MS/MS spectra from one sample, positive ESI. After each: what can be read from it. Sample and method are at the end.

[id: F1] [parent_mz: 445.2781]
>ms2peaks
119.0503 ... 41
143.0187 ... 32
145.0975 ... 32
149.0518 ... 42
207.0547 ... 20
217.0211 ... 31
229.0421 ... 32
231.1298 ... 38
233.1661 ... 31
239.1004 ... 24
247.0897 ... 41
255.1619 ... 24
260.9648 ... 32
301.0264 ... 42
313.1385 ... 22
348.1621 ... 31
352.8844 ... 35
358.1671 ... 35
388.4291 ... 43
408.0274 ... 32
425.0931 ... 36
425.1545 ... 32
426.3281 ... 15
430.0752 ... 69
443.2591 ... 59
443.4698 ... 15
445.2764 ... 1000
Best ion formula, uncertain: C21H42NaO8+. This ion alone may not settle the call. tR 4.4 min.

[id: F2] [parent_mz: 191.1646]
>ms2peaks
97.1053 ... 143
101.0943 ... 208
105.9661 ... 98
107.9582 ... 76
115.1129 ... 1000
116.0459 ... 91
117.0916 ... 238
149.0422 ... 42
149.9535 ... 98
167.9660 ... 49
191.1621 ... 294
Ion formula C10H23O3+; adduct and structure open. A better scan would help confirm this. tR 3.9 min.

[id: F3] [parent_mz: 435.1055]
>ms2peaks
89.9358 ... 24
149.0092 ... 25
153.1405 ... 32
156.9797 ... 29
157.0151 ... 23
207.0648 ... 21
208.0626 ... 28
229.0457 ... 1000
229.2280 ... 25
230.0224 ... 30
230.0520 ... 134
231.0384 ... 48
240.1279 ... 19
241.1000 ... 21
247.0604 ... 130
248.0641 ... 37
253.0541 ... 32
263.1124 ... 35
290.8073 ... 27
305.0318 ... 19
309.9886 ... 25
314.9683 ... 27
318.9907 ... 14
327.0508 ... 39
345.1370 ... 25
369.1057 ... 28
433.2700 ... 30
Best ion formula, uncertain: C22H20NaO8+. A better scan would help confirm this. Estimated probability 0.85. tR 4.1 min.
Peaks:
229.0457 C11H10NaO4+
247.0604 C13H11O5+ (loss of C9H9NaO3)

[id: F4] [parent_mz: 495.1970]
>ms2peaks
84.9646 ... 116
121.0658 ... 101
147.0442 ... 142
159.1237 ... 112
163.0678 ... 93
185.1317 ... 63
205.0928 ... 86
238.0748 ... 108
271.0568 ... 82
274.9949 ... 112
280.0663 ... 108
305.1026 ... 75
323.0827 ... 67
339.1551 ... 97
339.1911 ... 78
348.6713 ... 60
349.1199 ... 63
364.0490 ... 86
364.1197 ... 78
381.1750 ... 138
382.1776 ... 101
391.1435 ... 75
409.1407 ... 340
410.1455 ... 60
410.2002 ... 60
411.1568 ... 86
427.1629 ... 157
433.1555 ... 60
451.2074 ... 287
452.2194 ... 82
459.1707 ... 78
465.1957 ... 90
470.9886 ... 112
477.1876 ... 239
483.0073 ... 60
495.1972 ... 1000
Best ion formula, uncertain: C26H32NaO8+. A better scan would help confirm this. tR 3.8 min.

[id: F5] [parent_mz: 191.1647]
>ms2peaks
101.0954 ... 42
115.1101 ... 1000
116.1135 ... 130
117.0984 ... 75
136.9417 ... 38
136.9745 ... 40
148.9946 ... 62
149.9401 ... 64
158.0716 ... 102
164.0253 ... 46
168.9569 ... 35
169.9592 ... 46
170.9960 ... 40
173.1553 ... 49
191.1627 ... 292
Ion C10H23O3+, likely [M+H]+ of C10H22O3; structure open. A better scan would help confirm this. Estimated probability 0.92. tR 3.8 min.
Structure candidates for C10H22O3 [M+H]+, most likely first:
1-(1-butoxypropan-2-yloxy)propan-2-ol, CCCCOCC(C)OCC(C)O: 27%
other: 73%
Peaks:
101.0954 C6H13O+ (loss of C4H10O2)
115.1101 C7H15O+ (loss of C3H8O2)
191.1627 C10H23O3+ (precursor)

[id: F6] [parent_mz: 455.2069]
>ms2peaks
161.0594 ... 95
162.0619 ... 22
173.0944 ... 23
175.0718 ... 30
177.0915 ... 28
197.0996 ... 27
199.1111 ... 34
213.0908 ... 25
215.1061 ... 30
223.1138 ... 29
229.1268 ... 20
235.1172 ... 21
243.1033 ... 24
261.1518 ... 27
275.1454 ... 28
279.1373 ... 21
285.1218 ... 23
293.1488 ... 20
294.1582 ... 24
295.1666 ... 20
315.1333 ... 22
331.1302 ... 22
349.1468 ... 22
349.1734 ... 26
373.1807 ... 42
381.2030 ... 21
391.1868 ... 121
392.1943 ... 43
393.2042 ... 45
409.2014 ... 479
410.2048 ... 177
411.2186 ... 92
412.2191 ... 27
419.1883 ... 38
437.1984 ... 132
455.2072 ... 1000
Best ion formula, uncertain: C26H31O7+. Estimated probability 0.82. tR 3.8 min.
Structure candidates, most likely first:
Obacunoic acid, CC(C)(O)C1CC(=O)C2(C)C(CCC3(C)C(c4ccoc4)OC(=O)C4OC432)C1(C)C=CC(=O)O as [M+H-H2O]+: 7%
CC1(C)C(=O)C=CC2(C)C3CCC4(C)C(c5ccoc5)OC(=O)C5OC54C3(C)C(=O)CC12O as [M+H]+: 4%
other: 89%
Peaks:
161.0594 C10H9O2+
173.0944 C12H13O+
177.0915 C11H13O2+
199.1111 C14H15O+
213.0908 C14H13O2+
215.1061 C14H15O2+
235.1172 C10H19O6+
279.1373 C19H19O2+ (loss of C7H12O5)
295.1666 C20H23O2+ (loss of C6H8O5)
373.1807 C25H25O3+ (loss of CH6O4)
381.2030 C24H29O4+ (loss of C2H2O3)
391.1868 C25H27O4+ (loss of CH2O2 + H2O)
393.2042 C25H29O4+ (loss of CH2O3)
409.2014 C25H29O5+ (loss of CH2O2)
411.2186 C25H31O5+ (loss of CO2)
455.2072 C26H31O7+ (precursor)

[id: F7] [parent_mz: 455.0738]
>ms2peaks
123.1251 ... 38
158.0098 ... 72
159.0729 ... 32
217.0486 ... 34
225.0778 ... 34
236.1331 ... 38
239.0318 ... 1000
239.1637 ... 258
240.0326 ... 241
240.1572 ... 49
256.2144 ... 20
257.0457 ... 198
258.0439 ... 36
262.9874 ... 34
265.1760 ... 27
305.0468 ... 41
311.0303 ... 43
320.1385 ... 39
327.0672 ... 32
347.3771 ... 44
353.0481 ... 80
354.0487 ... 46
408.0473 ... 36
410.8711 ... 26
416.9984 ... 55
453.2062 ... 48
Best ion formula, uncertain: C24H16NaO8+. A better scan would help confirm this. Estimated probability 0.71. tR 4.3 min.
Peaks:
257.0457 C14H9O5+ (loss of C10H7NaO3)

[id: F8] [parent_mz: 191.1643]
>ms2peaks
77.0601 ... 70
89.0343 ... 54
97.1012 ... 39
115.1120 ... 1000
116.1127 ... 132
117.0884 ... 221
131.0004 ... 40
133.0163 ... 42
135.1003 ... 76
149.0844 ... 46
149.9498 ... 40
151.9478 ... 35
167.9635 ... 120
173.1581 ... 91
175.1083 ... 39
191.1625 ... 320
Ion C10H23O3+, likely [M+H]+ of C10H22O3; structure open. A better scan would help confirm this. Estimated probability 0.89. tR 3.9 min.
Structure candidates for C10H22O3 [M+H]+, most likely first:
1-(1-butoxypropan-2-yloxy)propan-2-ol, CCCCOCC(C)OCC(C)O: 13%
other: 87%
Peaks:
77.0601 C3H9O2+ (loss of C7H14O)
115.1120 C7H15O+ (loss of C3H8O2)
135.1003 C6H15O3+ (loss of C4H8)
191.1625 C10H23O3+ (precursor)

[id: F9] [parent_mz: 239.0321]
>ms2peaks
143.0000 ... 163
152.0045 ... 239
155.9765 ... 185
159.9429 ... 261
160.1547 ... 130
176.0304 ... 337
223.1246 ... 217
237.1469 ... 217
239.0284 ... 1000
Ion formula C12H8NaO4+; adduct and structure open. This ion alone may not settle the call. tR 4.3 min.

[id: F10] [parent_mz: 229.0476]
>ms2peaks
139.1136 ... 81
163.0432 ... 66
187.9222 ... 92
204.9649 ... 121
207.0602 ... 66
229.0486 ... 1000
Ion formula C11H10NaO4+; adduct and structure open. This ion alone may not settle the call. tR 4.1 min.

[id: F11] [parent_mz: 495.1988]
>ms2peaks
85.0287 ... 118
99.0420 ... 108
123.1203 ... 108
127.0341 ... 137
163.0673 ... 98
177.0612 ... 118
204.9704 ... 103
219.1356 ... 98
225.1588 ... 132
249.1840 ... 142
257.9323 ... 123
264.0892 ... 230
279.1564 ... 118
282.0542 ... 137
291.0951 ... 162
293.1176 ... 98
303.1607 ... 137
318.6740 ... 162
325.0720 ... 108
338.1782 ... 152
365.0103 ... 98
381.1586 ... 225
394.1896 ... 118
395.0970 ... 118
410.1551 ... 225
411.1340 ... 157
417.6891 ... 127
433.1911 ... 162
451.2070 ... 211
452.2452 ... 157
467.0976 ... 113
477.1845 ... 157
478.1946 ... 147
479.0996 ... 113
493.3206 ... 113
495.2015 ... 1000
Best ion formula, uncertain: C26H32NaO8+. A better scan would help confirm this. tR 3.8 min.

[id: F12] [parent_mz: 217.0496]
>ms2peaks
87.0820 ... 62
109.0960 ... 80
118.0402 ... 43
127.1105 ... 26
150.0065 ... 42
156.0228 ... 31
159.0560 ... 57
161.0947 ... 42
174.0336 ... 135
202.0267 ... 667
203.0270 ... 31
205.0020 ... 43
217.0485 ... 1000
[M+H]+ of C12H8O4; a weak lead is Bergapten, COc1c2ccoc2cc2oc(=O)ccc12 or something close to it. A better scan would help confirm this. Estimated probability 0.51. tR 4.4 min.
Structure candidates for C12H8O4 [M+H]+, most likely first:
Bergapten, COc1c2ccoc2cc2oc(=O)ccc12: 30%
4-methoxyfuro[2,3-f]chromen-7-one, COc1cc2oc(=O)ccc2c2occc12: 8%
Isobergaptene, COc1cc2occc2c2oc(=O)ccc12: 8%
other: 54%

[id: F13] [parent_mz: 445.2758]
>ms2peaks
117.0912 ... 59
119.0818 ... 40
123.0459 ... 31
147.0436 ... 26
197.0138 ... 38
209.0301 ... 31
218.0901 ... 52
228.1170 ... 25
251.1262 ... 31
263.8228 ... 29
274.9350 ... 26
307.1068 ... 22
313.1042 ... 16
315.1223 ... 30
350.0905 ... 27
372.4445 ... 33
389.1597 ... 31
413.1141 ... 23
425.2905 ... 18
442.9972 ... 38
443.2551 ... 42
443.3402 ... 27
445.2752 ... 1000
Best ion formula, uncertain: C21H42NaO8+. This ion alone may not settle the call. tR 4.4 min.

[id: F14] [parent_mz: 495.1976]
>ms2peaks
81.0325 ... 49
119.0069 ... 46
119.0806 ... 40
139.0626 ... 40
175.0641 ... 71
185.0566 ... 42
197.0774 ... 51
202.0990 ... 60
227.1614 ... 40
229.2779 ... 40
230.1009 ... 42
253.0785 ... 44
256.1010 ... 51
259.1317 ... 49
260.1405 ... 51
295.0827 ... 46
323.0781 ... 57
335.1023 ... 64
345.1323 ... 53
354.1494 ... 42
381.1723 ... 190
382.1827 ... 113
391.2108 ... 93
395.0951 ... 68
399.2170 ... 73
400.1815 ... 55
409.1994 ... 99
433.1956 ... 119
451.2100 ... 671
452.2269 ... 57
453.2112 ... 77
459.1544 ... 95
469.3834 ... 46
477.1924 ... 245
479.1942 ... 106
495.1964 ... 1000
Best ion formula, uncertain: C26H32NaO8+. A better scan would help confirm this. Estimated probability 0.75. tR 3.8 min.
Peaks:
81.0325 C5H5O+
185.0566 C10H10NaO2+
197.0774 C8H14NaO4+
227.1614 C11H24NaO3+
295.0827 C14H15O7+
399.2170 C24H31O5+ (loss of C2HNaO3)
433.1956 C25H30NaO5+ (loss of CH2O3)
451.2100 C25H32NaO6+ (loss of CO2)
495.1964 C26H32NaO8+ (precursor)

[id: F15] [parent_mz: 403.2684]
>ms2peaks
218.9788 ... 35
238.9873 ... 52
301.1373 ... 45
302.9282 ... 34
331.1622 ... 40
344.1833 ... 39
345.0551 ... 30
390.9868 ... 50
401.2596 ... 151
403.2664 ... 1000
Best ion formula, uncertain: C19H40NaO7+. This ion alone may not settle the call. tR 4.5 min.

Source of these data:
Sample origin: Citrus medica
Acquired on: maXis 4G
Sample: material: leaf; strain: Citron; extract: ethanol
Dataset: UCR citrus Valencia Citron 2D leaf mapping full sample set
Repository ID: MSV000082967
